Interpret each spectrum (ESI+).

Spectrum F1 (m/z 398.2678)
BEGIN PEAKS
132.081;193 [C9H10N+]
156.102;149 [C8H14NO2+]
168.102;668 [C9H14NO2+]
200.092;1000
213.163;166 [C16H21+]
214.107;142
292.108;193
323.118;146
380.258;372 [C25H34NO2+]
398.269;722 [C25H36NO3+ precursor]
END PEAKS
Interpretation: Ion formula probably C25H36NO3+. (p = 0.59). RT 11.8 min.
Candidates, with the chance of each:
- CC1CC(C)C2C(C=CC(C3(C)OC3C)C2C(=O)C2=C(O)C(C(C)C)N(C)C2=O)C1 as [M+H-H2O]+, p=14%
- CC=C(C)C1C(C)=CC2C=CCC(C)C2C1C(O)=C1C(=O)C(C(C)C)N(C)C1=O as [M+H]+ (in silico), p=4%
- not listed, p=82%

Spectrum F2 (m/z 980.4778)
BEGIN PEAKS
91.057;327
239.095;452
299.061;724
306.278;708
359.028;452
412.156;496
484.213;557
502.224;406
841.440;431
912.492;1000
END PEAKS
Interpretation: No confident match or formula. RT 11.8 min.

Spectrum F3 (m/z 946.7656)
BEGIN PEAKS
67.054;821 [C5H7+]
81.070;1000 [C6H9+]
93.070;493 [C7H9+]
95.085;833 [C7H11+]
107.085;351 [C8H11+]
109.101;700 [C8H13+]
491.372;603 [C30H51O5+]
531.403;449 [C33H55O5+]
599.502;627 [C39H67O4+]
613.480;472 [C39H65O5+]
END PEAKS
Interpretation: Ion formula probably C57H104NO9+. RT 11.9 min.

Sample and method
Source: Alternaria
Mass spectrometer: Q Exactive
Preparation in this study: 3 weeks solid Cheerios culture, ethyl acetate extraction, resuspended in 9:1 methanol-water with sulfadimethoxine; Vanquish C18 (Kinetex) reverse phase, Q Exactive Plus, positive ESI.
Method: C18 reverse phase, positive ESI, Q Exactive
Material: fungal culture extract
Extract: ethyl acetate
Time: 3 weeks
Project: Chemical and Genetic Fungal Diversity
